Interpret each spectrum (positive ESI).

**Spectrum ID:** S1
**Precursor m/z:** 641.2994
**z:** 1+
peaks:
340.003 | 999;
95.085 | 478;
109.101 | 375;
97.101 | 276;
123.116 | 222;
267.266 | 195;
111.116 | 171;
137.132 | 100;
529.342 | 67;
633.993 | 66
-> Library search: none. No confident formula. Low-mass fragments fit 137.132 C10H17+, 123.116 C9H15+, 111.116 C8H15+, 109.101 C8H13+, 97.101 C7H13+, 95.085 C7H11+. RT = 3170 s

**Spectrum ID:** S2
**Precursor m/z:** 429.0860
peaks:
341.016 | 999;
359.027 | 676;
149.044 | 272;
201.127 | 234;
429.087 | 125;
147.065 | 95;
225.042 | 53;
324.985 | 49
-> Reads as siloxane background ion. Confidence 0.95. RT = 3022 s

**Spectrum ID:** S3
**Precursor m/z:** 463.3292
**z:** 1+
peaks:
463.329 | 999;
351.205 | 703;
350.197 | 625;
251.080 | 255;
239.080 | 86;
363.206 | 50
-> Tentatively 1,4-bis(octylamino)anthracene-9,10-dione, CCCCCCCCNc1ccc(NCCCCCCCC)c2c1C(=O)c1ccccc1C2=O or a related isomer (C30H42N2O2, [M+H]+). Likely class: Anthracenes. Confidence 0.52. RT = 3157 s.
Candidates for C30H42N2O2 [M+H]+, with the chance of each: 1,4-bis(octylamino)anthracene-9,10-dione, CCCCCCCCNc1ccc(NCCCCCCCC)c2c1C(=O)c1ccccc1C2=O (0.26); 1,4-bis(2-ethylhexylamino)anthracene-9,10-dione, CCCCC(CC)CNc1ccc(NCC(CC)CCCC)c2c1C(=O)c1ccccc1C2=O (0.26); something else (0.48)
Fragment ions: m/z 239.080 C14H11N2O2+; m/z 251.080 C15H11N2O2+; m/z 350.197 C22H26N2O2+•; m/z 351.205 C22H27N2O2+ (C8H16 lost); m/z 363.206 C23H27N2O2+ (C7H16 lost); m/z 463.329 precursor

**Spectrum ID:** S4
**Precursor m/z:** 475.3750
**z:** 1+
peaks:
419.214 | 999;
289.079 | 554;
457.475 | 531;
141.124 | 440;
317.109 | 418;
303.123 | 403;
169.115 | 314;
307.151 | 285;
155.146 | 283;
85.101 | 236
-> Best ion formula, uncertain: C30H51O4+. This scan alone may not settle the call. Much of the strong signal is not assigned to this ion. RT = 3127 s

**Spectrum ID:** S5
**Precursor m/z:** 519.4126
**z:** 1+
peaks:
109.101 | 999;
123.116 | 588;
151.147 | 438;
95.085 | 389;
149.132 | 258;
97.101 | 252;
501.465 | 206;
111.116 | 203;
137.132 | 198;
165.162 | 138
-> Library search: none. No confident formula. Low-mass fragments fit 151.147 C11H19+, 149.132 C11H17+, 137.132 C10H17+, 123.116 C9H15+, 111.116 C8H15+, 109.101 C8H13+, 97.101 C7H13+, 95.085 C7H11+. RT = 3120 s

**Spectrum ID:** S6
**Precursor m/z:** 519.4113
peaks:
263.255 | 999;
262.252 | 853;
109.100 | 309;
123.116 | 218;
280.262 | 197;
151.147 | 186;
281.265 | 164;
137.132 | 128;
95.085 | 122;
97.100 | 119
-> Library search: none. No confident formula. Low-mass fragments fit 151.147 C11H19+, 137.132 C10H17+, 123.116 C9H15+, 109.100 C8H13+, 97.100 C7H13+, 95.085 C7H11+. RT = 3185 s

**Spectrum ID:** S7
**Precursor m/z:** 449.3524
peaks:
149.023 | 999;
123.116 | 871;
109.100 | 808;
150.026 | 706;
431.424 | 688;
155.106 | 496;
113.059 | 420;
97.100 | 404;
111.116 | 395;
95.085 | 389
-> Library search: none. No confident formula. Low-mass fragments fit 155.106 C9H15O2+, 123.116 C9H15+, 113.059 C6H9O2+, 111.116 C8H15+, 109.100 C8H13+, 97.100 C7H13+, 95.085 C7H11+. RT = 3149 s

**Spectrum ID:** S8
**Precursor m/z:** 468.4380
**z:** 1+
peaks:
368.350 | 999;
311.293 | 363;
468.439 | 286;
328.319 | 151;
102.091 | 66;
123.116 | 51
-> Tentatively CCCCCCCCCCCCCCCCCC(=O)OCCN1C(C)(C)CC(O)CC1(C)C or a related isomer (C29H57NO3, [M+H]+). Confidence 0.52. RT = 3173 s.
Candidates for C29H57NO3 [M+H]+, with the chance of each: CCCCCCCCCCCCCCCCCC(=O)OCCN1C(C)(C)CC(O)CC1(C)C (0.44); something else (0.56)
Fragment ions: m/z 102.091 C5H12NO+; m/z 123.116 C9H15+; m/z 311.293 C20H39O2+ (C9H19NO lost); m/z 328.319 C20H42NO2+ (C9H16O lost); m/z 368.350 C23H46NO2+ (C6H12O lost); m/z 468.439 precursor

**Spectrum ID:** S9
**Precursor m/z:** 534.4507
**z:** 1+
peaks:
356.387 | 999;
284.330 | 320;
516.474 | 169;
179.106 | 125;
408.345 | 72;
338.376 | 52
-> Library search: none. Candidate ion formulas, none certain: C33H60NO4+ (score 0.35, explains 82%). RT = 3180 s

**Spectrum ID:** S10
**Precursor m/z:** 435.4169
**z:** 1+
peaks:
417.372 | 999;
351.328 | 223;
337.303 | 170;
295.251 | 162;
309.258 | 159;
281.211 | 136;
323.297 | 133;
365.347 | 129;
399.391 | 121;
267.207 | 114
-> The ion is C29H55O2+. This scan alone may not settle the call. Much of the strong signal is not assigned to this ion. RT = 3198 s

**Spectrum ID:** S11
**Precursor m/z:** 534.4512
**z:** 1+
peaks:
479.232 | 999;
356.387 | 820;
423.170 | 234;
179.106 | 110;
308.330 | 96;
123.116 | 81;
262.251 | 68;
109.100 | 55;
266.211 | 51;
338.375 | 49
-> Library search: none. No confident formula. Low-mass fragments fit 123.116 C9H15+, 109.100 C8H13+. RT = 3111 s

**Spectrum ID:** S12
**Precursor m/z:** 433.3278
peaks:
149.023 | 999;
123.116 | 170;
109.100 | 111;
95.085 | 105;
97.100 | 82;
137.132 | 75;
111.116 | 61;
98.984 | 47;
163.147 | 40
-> C27H45O4+; most likely C27H44O4 as [M+H]+. No structure assigned. Likely class: Benzene and substituted derivatives. Confidence 0.85. RT = 3168 s.
Fragment ions: m/z 95.085 C7H11+; m/z 97.100 C7H13+; m/z 109.100 C8H13+; m/z 111.116 C8H15+; m/z 123.116 C9H15+; m/z 137.132 C10H17+; m/z 149.023 C8H5O3+; m/z 163.147 C12H19+

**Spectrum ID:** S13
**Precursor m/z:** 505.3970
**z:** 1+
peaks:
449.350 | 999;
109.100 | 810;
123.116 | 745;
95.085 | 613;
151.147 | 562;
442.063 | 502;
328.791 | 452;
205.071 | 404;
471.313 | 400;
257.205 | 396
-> Best ion formula, uncertain: C30H53N2O4+. RT = 3166 s

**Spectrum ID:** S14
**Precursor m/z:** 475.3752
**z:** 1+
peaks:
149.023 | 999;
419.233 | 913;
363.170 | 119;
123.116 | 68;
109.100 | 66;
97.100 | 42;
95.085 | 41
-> C30H51O4+; most likely C30H50O4 as [M+H]+. No structure assigned. RT = 3061 s

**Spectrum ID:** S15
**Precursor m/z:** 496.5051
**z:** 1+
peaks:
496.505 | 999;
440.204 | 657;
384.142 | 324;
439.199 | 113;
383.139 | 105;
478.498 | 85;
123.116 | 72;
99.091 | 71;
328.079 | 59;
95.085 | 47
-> Best ion formula, uncertain: C32H66NO2+. This scan alone may not settle the call. RT = 3004 s

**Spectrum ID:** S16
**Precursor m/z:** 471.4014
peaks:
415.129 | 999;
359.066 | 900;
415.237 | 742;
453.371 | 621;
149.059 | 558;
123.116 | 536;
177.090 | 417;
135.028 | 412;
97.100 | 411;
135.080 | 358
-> The ion is C28H55O5+. This scan alone may not settle the call. RT = 3206 s

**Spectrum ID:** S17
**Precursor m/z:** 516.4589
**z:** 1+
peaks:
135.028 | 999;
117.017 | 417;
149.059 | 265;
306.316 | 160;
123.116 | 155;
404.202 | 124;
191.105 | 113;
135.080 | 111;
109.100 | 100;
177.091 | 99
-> Best ion formula, uncertain: C30H62NO5+. Confidence 0.76. RT = 3216 s.
Fragment ions: m/z 109.100 C8H13+; m/z 117.017 C4H5O4+; m/z 123.116 C9H15+; m/z 135.028 C4H7O5+; m/z 135.080 C9H11O+; m/z 149.059 C9H9O2+

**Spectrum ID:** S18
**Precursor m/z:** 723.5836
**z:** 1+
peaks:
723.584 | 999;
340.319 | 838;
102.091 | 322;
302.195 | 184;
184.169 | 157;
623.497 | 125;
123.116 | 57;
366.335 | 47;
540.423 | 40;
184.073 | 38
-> Best ion formula, uncertain: C42H79N2O7+. Confidence 0.62. RT = 3129 s.
Fragment ions: m/z 102.091 C5H12NO+; m/z 123.116 C9H15+; m/z 184.169 C11H22NO+; m/z 302.195 C15H28NO5+; m/z 340.319 C21H42NO2+; m/z 366.335 C23H44NO2+; m/z 540.423 C31H58NO6+ (C11H21NO lost); m/z 623.497 C36H67N2O6+ (C6H12O lost); m/z 723.584 precursor

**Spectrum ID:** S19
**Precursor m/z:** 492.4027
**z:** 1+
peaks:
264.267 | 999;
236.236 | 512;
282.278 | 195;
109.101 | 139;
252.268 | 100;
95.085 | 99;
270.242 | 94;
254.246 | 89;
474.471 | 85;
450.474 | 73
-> Best ion formula, uncertain: C30H54NO4+. Confidence 0.57. RT = 3161 s.
Fragment ions: m/z 95.085 C7H11+; m/z 109.101 C8H13+; m/z 236.236 C16H30N+; m/z 252.268 C17H34N+; m/z 254.246 C16H32NO+; m/z 264.267 C18H34N+; m/z 270.242 C16H32NO2+; m/z 282.278 C18H36NO+

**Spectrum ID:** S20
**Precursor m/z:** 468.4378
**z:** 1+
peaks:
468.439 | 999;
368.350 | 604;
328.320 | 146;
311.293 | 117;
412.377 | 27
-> [M+H]+ of C29H57NO3; probably CCCCCCCCCCCCCCCCCC(=O)OCCN1C(C)(C)CC(O)CC1(C)C or a near isomer. Likely class: Fatty Acyls. Confidence 0.74. RT = 3109 s.
Candidates for C29H57NO3 [M+H]+, with the chance of each: CCCCCCCCCCCCCCCCCC(=O)OCCN1C(C)(C)CC(O)CC1(C)C (0.74); something else (0.26)
Fragment ions: m/z 311.293 C20H39O2+ (C9H19NO lost); m/z 328.320 C20H42NO2+ (C9H16O lost); m/z 368.350 C23H46NO2+ (C6H12O lost); m/z 412.377 C25H50NO3+ (C4H8 lost); m/z 468.439 precursor

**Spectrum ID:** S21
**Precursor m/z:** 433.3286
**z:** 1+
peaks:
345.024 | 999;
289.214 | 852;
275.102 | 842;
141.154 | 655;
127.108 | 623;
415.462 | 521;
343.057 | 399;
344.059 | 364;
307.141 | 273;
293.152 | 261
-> C27H45O4+; most likely C27H44O4 as [M+H]+. No structure assigned. Much of the strong signal is not assigned to this ion. RT = 3099 s

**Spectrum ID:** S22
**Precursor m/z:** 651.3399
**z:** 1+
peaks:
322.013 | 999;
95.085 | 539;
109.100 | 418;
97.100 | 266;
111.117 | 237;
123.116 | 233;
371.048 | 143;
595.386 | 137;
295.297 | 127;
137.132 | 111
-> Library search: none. No confident formula. Low-mass fragments fit 137.132 C10H17+, 123.116 C9H15+, 111.117 C8H15+, 109.100 C8H13+, 97.100 C7H13+, 95.085 C7H11+. RT = 3142 s

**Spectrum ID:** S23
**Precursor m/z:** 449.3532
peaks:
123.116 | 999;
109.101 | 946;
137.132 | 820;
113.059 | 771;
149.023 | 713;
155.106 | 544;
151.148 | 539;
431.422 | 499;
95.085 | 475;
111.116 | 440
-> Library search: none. No confident formula. Low-mass fragments fit 155.106 C9H15O2+, 151.148 C11H19+, 137.132 C10H17+, 123.116 C9H15+, 113.059 C6H9O2+, 111.116 C8H15+, 109.101 C8H13+, 95.085 C7H11+. RT = 3213 s

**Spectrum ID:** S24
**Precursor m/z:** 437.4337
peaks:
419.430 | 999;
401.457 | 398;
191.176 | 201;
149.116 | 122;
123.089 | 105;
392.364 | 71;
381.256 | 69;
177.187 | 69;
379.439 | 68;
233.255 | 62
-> The ion is C29H57O2+. This scan alone may not settle the call. Much of the strong signal is not assigned to this ion. RT = 3164 s

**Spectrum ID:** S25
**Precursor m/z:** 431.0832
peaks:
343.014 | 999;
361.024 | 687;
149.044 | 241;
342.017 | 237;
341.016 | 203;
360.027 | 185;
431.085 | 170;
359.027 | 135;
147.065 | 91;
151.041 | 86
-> Reads as metal adduct ion. Confidence 0.54. RT = 3092 s

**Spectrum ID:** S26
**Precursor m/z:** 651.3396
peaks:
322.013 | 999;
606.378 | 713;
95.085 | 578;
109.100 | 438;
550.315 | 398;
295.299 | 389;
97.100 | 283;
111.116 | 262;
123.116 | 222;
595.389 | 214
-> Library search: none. No confident formula. Low-mass fragments fit 123.116 C9H15+, 111.116 C8H15+, 109.100 C8H13+, 97.100 C7H13+, 95.085 C7H11+. RT = 3207 s

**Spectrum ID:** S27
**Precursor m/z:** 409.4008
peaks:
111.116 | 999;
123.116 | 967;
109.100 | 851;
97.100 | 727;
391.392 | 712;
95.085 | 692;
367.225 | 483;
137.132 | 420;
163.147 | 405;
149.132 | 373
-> C27H53O2+; most likely C27H52O2 as [M+H]+. No structure assigned. This scan alone may not settle the call. Confidence 0.80. RT = 3069 s.
Fragment ions: m/z 95.085 C7H11+; m/z 97.100 C7H13+; m/z 109.100 C8H13+; m/z 111.116 C8H15+; m/z 123.116 C9H15+; m/z 137.132 C10H17+; m/z 149.132 C11H17+; m/z 163.147 C12H19+; m/z 391.392 C27H51O+ (H2O lost)

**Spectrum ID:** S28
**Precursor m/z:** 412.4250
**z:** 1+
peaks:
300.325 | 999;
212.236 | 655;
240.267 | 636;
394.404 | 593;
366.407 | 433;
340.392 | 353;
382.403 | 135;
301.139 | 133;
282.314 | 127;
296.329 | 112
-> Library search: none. No confident formula. RT = 3152 s

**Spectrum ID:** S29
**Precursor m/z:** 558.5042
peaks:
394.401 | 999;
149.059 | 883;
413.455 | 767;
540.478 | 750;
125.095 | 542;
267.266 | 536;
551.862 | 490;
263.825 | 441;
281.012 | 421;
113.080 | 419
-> Best ion formula, uncertain: C33H68NO5+. This scan alone may not settle the call. RT = 3214 s

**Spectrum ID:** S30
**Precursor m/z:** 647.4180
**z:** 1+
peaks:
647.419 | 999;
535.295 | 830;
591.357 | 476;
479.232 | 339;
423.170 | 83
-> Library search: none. Candidate ion formulas, none certain: C30H63O14+ (score 0.76, explains 92%); C43H55N2O3+ (score 0.09, explains 100%). If right, neutral C30H62O14, [M+H]+. Under C30H63O14+: fragments: 591.357 C26H55O14+, 535.295 C22H47O14+, 479.232 C18H39O14+, 423.170 C14H31O14+. Neutral losses: C4H8 to 591.357. RT = 3042 s

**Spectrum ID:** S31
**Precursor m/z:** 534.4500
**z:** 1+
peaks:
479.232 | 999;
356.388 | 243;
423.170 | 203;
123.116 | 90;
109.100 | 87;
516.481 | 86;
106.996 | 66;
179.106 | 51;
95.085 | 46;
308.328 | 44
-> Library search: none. No confident formula. Low-mass fragments fit 123.116 C9H15+, 109.100 C8H13+. RT = 3016 s

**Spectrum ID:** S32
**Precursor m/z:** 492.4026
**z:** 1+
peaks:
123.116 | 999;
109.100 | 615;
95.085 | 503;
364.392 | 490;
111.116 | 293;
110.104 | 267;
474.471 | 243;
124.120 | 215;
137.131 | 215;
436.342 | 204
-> Best ion formula, uncertain: C30H54NO4+. Confidence 0.61. RT = 3094 s.
Fragment ions: m/z 95.085 C7H11+; m/z 109.100 C8H13+; m/z 111.116 C8H15+; m/z 123.116 C9H15+; m/z 137.131 C10H17+; m/z 364.392 C25H50N+ (C5H4O4 lost)

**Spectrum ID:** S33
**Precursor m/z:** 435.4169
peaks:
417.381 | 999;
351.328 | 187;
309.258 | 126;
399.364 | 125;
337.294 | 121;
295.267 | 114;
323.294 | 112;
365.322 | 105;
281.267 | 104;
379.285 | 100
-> The ion is C29H55O2+. This scan alone may not settle the call. Much of the strong signal is not assigned to this ion. RT = 3140 s

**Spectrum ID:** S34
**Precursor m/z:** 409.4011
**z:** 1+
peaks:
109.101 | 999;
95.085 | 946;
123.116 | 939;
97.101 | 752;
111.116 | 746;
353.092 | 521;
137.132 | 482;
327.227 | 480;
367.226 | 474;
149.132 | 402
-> C27H53O2+; most likely C27H52O2 as [M+H]+. No structure assigned. Confidence 0.89. RT = 3010 s.
Fragment ions: m/z 95.085 C7H11+; m/z 97.101 C7H13+; m/z 109.101 C8H13+; m/z 111.116 C8H15+; m/z 123.116 C9H15+; m/z 137.132 C10H17+; m/z 149.132 C11H17+

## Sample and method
Organism: Homo sapiens
Acquired on: LTQ Orbitrap Velos
Extract: MPLEx chloroform phase (lipids)
Time: 48 h
Material: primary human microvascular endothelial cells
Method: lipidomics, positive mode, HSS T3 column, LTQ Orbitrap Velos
Treatment: icMERS-CoV infection
Data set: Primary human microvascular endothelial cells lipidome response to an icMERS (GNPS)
Keywords: omics, lipidomics, MERS-CoV
